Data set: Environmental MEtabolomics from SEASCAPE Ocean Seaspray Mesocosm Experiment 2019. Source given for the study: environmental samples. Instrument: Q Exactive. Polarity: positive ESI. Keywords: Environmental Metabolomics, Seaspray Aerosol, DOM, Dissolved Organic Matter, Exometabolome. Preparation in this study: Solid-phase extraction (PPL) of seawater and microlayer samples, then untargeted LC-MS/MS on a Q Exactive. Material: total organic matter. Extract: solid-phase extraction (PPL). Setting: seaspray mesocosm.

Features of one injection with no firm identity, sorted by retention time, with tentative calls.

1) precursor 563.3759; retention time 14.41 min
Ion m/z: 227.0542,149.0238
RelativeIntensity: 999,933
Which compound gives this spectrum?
The ion is C27H56NaO10+. This ion alone may not settle the call.

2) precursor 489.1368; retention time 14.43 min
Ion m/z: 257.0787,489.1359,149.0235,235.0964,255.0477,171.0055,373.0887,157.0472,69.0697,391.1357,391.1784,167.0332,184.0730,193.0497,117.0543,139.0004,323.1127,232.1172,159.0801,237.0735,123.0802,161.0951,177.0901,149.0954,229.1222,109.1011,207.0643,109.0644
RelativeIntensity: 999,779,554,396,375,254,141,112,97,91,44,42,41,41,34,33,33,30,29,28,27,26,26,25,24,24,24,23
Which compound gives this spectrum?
Likely formula C22H26O11 ([M+Na]+, ion C22H26NaO11+).
Fragment ions: m/z 489.1359 precursor; m/z 391.1357 C18H24NaO8+ loss of C4H2O3; m/z 373.0887 C17H18NaO8+ loss of C5H8O3; m/z 257.0787 C13H14NaO4+; m/z 255.0477 C9H12NaO7+; m/z 235.0964 C13H15O4+; m/z 193.0497 C10H9O4+; m/z 167.0332 C8H7O4+; m/z 157.0472 C5H10NaO4+; m/z 149.0235 C8H5O3+; m/z 69.0697 C5H9+

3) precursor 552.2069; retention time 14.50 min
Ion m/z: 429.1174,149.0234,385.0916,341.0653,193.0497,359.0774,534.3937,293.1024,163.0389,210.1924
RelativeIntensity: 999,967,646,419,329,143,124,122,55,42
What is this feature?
Likely formula C26H30O12 ([M+NH4]+, ion C26H34NO12+). Some main peaks are unassigned, so the spectrum may be mixed.

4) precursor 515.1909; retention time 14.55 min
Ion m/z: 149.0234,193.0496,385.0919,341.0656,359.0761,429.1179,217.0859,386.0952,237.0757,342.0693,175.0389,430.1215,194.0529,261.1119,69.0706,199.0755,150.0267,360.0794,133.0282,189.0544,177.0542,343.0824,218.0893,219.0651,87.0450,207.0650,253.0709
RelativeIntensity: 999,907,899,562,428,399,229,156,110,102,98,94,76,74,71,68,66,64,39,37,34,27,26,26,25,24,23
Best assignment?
Ion formula probably C27H31O10+.
Fragment ions: m/z 429.1179 C22H21O9+ loss of C5H10O; m/z 385.0919 C20H17O8+ loss of C7H14O2; m/z 359.0761 C18H15O8+ loss of C9H16O2; m/z 341.0656 C18H13O7+ loss of C9H18O3; m/z 261.1119 C15H17O4+; m/z 237.0757 C12H13O5+; m/z 217.0859 C13H13O3+; m/z 199.0755 C13H11O2+; m/z 193.0496 C10H9O4+; m/z 175.0389 C10H7O3+; m/z 149.0234 C8H5O3+; m/z 69.0706 C5H9+

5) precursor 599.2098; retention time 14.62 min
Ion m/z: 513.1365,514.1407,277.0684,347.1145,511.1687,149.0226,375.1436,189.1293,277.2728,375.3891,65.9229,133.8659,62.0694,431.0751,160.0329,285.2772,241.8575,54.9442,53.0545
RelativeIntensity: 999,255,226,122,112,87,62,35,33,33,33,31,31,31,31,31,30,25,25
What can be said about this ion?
Ion formula probably C29H36NaO12+. A better scan would help confirm this.
Fragment ions: m/z 513.1365 C24H26NaO11+ loss of C5H10O; m/z 375.1436 C20H23O7+; m/z 277.0684 C12H14NaO6+; m/z 149.0226 C8H5O3+

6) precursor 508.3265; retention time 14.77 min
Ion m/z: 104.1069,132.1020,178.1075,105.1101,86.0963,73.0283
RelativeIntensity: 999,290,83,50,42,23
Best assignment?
[M+H]+ of C28H45NO7; probably CCC=CCC=CCC=CCC=CCC=CCC(=O)OCC(O)COC(OCC[N+](C)(C)C)C(=O)[O-] or a near isomer.
Chance of each structure for C28H45NO7 [M+H]+: CCC=CCC=CCC=CCC=CCC=CCC(=O)OCC(O)COC(OCC[N+](C)(C)C)C(=O)[O-], p=71%; none of these, p=29%
Fragment ions: m/z 178.1075 C7H16NO4+; m/z 132.1020 C6H14NO2+; m/z 104.1069 C5H14NO+; m/z 86.0963 C5H12N+

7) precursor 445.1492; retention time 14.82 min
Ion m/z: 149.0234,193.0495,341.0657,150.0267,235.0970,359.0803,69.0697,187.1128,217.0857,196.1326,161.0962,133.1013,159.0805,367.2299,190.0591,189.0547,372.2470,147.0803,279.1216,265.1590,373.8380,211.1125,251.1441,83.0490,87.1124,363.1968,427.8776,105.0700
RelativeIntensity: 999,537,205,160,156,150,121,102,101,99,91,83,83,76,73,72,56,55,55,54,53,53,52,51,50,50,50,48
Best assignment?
Likely formula C23H24O9 ([M+H]+, ion C23H25O9+).
Fragment ions: m/z 341.0657 C18H13O7+ loss of C5H12O2; m/z 265.1590 C19H21O+ loss of C4H4O8; m/z 235.0970 C13H15O4+; m/z 217.0857 C13H13O3+; m/z 211.1125 C15H15O+; m/z 193.0495 C10H9O4+; m/z 189.0547 C11H9O3+; m/z 161.0962 C11H13O+; m/z 159.0805 C11H11O+; m/z 149.0234 C8H5O3+; m/z 147.0803 C10H11O+; m/z 133.1013 C10H13+; m/z 105.0700 C8H9+; m/z 83.0490 C5H7O+; m/z 69.0697 C5H9+

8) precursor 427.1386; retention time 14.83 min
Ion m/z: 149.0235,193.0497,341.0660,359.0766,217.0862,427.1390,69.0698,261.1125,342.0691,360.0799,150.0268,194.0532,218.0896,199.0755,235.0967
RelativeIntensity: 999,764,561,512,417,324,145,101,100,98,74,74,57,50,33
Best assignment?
Likely formula C23H22O8 ([M+H]+, ion C23H23O8+).
Fragment ions: m/z 427.1390 precursor; m/z 359.0766 C18H15O8+ loss of C5H8; m/z 341.0660 C18H13O7+ loss of C5H10O; m/z 261.1125 C15H17O4+ loss of C8H6O4; m/z 217.0862 C13H13O3+; m/z 199.0755 C13H11O2+; m/z 193.0497 C10H9O4+; m/z 149.0235 C8H5O3+; m/z 69.0698 C5H9+

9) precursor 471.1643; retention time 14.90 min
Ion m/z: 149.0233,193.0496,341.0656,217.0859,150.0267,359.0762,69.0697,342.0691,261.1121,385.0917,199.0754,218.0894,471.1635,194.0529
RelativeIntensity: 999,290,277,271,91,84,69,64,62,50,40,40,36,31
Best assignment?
Ion formula probably C25H27O9+. Possibly formed in the source.
Fragment ions: m/z 471.1635 precursor; m/z 385.0917 C20H17O8+ loss of C5H10O; m/z 359.0762 C18H15O8+ loss of C7H12O; m/z 341.0656 C18H13O7+ loss of C7H14O2; m/z 261.1121 C15H17O4+; m/z 217.0859 C13H13O3+; m/z 193.0496 C10H9O4+; m/z 149.0233 C8H5O3+; m/z 69.0697 C5H9+

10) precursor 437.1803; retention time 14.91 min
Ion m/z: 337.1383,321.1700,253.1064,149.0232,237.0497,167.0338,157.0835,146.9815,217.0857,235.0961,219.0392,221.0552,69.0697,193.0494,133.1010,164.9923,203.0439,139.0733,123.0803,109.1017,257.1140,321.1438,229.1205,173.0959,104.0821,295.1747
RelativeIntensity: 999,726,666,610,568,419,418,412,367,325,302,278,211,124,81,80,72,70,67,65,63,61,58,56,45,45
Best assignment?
Ion formula probably C22H29O9+. A better scan would help confirm this.
Fragment ions: m/z 321.1700 C18H25O5+ loss of C4H4O4; m/z 253.1064 C13H17O5+ loss of C9H12O4; m/z 235.0961 C13H15O4+; m/z 217.0857 C13H13O3+; m/z 193.0494 C10H9O4+; m/z 173.0959 C12H13O+; m/z 167.0338 C8H7O4+; m/z 149.0232 C8H5O3+; m/z 133.1010 C10H13+; m/z 123.0803 C8H11O+; m/z 109.1017 C8H13+; m/z 69.0697 C5H9+

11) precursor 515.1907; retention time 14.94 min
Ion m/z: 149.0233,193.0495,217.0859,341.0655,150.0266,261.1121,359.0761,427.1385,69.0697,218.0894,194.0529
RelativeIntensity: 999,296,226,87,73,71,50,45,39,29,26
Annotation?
Ion formula probably C27H31O10+.
Fragment ions: m/z 427.1385 C23H23O8+ loss of C4H8O2; m/z 359.0761 C18H15O8+ loss of C9H16O2; m/z 341.0655 C18H13O7+ loss of C9H18O3; m/z 261.1121 C15H17O4+; m/z 217.0859 C13H13O3+; m/z 193.0495 C10H9O4+; m/z 149.0233 C8H5O3+

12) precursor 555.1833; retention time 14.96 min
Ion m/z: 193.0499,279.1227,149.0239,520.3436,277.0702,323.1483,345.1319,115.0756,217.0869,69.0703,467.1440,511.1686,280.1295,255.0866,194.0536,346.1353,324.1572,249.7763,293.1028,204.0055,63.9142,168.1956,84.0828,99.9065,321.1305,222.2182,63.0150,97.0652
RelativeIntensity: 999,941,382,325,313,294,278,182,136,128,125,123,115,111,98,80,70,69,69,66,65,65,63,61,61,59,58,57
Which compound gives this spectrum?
Likely formula C27H32O11 ([M+Na]+, ion C27H32NaO11+).
Chance of each structure for C27H32O11 [M+Na]+: CC(C)(COC(=O)c1ccc(C(=O)OCCO)cc1)COC(=O)c1ccc(C(=O)OCCOCCO)cc1 (in silico), p=17%; none of these, p=83%
Fragment ions: m/z 345.1319 C17H22NaO6+; m/z 323.1483 C17H23O6+; m/z 321.1305 C15H22NaO6+; m/z 293.1028 C15H17O6+; m/z 280.1295 C15H20O5+•; m/z 279.1227 C15H19O5+; m/z 277.0702 C14H13O6+; m/z 255.0866 C12H15O6+; m/z 193.0499 C10H9O4+; m/z 149.0239 C8H5O3+; m/z 115.0756 C6H11O2+; m/z 97.0652 C6H9O+; m/z 69.0703 C5H9+

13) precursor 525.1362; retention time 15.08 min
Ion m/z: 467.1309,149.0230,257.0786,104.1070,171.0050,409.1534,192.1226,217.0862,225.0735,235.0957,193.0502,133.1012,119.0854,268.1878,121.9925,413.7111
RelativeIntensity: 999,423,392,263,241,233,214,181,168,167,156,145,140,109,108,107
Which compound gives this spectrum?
Likely formula C25H26O11 ([M+Na]+, ion C25H26NaO11+). A better scan would help confirm this.
Fragment ions: m/z 467.1309 C23H24NaO9+ loss of C2H2O2; m/z 257.0786 C13H14NaO4+; m/z 235.0957 C13H15O4+; m/z 225.0735 C9H14NaO5+; m/z 217.0862 C13H13O3+; m/z 193.0502 C10H9O4+; m/z 149.0230 C8H5O3+; m/z 133.1012 C10H13+; m/z 119.0854 C9H11+

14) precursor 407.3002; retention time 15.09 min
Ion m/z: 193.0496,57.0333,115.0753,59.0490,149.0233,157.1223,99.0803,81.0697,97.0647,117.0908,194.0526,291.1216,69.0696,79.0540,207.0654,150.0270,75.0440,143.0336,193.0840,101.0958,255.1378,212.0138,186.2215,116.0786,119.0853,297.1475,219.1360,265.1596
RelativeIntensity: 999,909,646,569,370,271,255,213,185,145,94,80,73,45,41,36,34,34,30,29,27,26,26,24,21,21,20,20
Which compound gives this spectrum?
Likely formula C21H42O7 ([M+H]+, ion C21H43O7+). Class: Organooxygen compounds.
Chance of each structure: C=CCOCC(C)OCC(C)OCC(C)OCC(C)OCC(C)OCC(C)O as [M+H]+, p=49%; PPG (7), CC(O)COC(C)COC(C)COC(C)COC(C)COC(C)COC(C)CO as [M+H-H2O]+, p=4%; none of these, p=47%
Fragment ions: m/z 157.1223 C9H17O2+; m/z 117.0908 C6H13O2+; m/z 115.0753 C6H11O2+; m/z 99.0803 C6H11O+; m/z 97.0647 C6H9O+; m/z 81.0697 C6H9+; m/z 79.0540 C6H7+; m/z 69.0696 C5H9+; m/z 59.0490 C3H7O+; m/z 57.0333 C3H5O+

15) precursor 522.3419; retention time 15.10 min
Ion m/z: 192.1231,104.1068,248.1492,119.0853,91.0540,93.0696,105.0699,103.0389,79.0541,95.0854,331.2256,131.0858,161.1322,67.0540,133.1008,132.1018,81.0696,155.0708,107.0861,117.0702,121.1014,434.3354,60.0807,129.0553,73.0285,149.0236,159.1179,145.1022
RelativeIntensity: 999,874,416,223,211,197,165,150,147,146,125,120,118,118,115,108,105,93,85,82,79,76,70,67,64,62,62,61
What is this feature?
Likely formula C29H47NO7 ([M+H]+, ion C29H48NO7+).
Fragment ions: m/z 331.2256 C21H31O3+ loss of C8H17NO4; m/z 248.1492 C11H22NO5+; m/z 192.1231 C8H18NO4+; m/z 161.1322 C12H17+; m/z 155.0708 C8H11O3+; m/z 149.0236 C8H5O3+; m/z 133.1008 C10H13+; m/z 132.1018 C6H14NO2+; m/z 131.0858 C10H11+; m/z 129.0553 C6H9O3+; m/z 121.1014 C9H13+; m/z 119.0853 C9H11+; m/z 117.0702 C9H9+; m/z 107.0861 C8H11+; m/z 105.0699 C8H9+; m/z 104.1068 C5H14NO+; m/z 103.0389 C4H7O3+; m/z 95.0854 C7H11+; m/z 93.0696 C7H9+; m/z 91.0540 C7H7+; m/z 81.0696 C6H9+; m/z 79.0541 C6H7+; m/z 73.0285 C3H5O2+; m/z 67.0540 C5H7+; m/z 60.0807 C3H10N+

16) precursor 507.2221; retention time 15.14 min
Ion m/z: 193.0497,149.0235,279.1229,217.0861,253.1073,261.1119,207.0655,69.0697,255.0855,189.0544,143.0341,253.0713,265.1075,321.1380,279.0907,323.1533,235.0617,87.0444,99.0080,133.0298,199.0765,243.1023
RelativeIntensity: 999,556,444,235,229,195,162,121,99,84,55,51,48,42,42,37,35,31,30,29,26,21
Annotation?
Ion formula probably C26H35O10+.
Fragment ions: m/z 279.1229 C15H19O5+; m/z 265.1075 C14H17O5+; m/z 261.1119 C15H17O4+; m/z 255.0855 C12H15O6+; m/z 253.1073 C13H17O5+; m/z 253.0713 C12H13O6+; m/z 217.0861 C13H13O3+; m/z 207.0655 C11H11O4+; m/z 193.0497 C10H9O4+; m/z 189.0544 C11H9O3+; m/z 149.0235 C8H5O3+; m/z 143.0341 C6H7O4+; m/z 69.0697 C5H9+

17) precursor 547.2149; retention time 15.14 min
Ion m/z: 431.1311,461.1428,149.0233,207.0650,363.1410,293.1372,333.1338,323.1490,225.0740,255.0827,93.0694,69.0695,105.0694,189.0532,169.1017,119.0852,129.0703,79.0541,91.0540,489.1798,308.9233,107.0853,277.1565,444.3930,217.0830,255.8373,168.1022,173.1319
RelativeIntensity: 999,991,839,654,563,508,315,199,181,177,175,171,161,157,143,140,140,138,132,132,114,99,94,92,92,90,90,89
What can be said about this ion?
Likely formula C26H36O11 ([M+Na]+, ion C26H36NaO11+).
Fragment ions: m/z 431.1311 C20H24NaO9+ loss of C6H12O2; m/z 363.1410 C17H24NaO7+ loss of C9H12O4; m/z 333.1338 C18H21O6+; m/z 323.1490 C17H23O6+; m/z 277.1565 C18H22NaO+; m/z 225.0740 C9H14NaO5+; m/z 217.0830 C11H14NaO3+; m/z 207.0650 C11H11O4+; m/z 173.1319 C13H17+; m/z 169.1017 C13H13+; m/z 149.0233 C8H5O3+; m/z 129.0703 C10H9+; m/z 119.0852 C9H11+; m/z 107.0853 C8H11+; m/z 105.0694 C8H9+; m/z 93.0694 C7H9+; m/z 91.0540 C7H7+; m/z 79.0541 C6H7+; m/z 69.0695 C5H9+

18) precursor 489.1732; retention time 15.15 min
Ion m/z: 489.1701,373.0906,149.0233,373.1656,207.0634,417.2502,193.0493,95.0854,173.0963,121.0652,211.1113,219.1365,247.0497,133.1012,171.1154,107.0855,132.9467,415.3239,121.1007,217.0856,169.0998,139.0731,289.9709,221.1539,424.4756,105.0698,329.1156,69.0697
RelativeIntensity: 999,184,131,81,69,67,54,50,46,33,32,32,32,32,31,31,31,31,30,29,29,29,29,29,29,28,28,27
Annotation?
Ion formula probably C23H30NaO10+.
Chance of each structure for C23H30O10 [M+Na]+: CC(=O)OCC12CC(OC(C)=O)C(C)=CC1OC1C(OC(C)=O)C(OC(C)=O)C2(C)C12CO2, p=21%; none of these, p=79%
Fragment ions: m/z 489.1701 precursor; m/z 373.1656 C21H25O6+ loss of C2H5NaO4; m/z 221.1539 C14H21O2+; m/z 219.1365 C12H20NaO2+; m/z 217.0856 C13H13O3+; m/z 211.1113 C15H15O+; m/z 207.0634 C9H12NaO4+; m/z 193.0493 C10H9O4+; m/z 173.0963 C12H13O+; m/z 149.0233 C8H5O3+; m/z 139.0731 C6H12NaO2+; m/z 133.1012 C10H13+; m/z 121.1007 C9H13+; m/z 121.0652 C8H9O+; m/z 107.0855 C8H11+; m/z 105.0698 C8H9+; m/z 95.0854 C7H11+; m/z 69.0697 C5H9+

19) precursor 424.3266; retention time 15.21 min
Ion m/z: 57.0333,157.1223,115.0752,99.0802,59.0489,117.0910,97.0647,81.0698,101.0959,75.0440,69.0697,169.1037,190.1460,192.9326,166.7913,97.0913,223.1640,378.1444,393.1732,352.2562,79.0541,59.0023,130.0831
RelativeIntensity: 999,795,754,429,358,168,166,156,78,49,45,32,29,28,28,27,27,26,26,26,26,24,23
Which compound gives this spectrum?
[M+NH4]+ of C21H42O7; best candidate, uncertain: C=CCOCC(C)OCC(C)OCC(C)OCC(C)OCC(C)OCC(C)O. Class: Organooxygen compounds.
Chance of each structure for C21H42O7 [M+NH4]+: C=CCOCC(C)OCC(C)OCC(C)OCC(C)OCC(C)OCC(C)O, p=62%; C=CCOC(C)COC(C)COC(C)COC(C)COC(C)COC(C)CO (in silico), p=3%; none of these, p=35%
Fragment ions: m/z 157.1223 C9H17O2+; m/z 117.0910 C6H13O2+; m/z 115.0752 C6H11O2+; m/z 101.0959 C6H13O+; m/z 99.0802 C6H11O+; m/z 97.0647 C6H9O+; m/z 81.0698 C6H9+; m/z 75.0440 C3H7O2+; m/z 69.0697 C5H9+; m/z 59.0489 C3H7O+; m/z 57.0333 C3H5O+
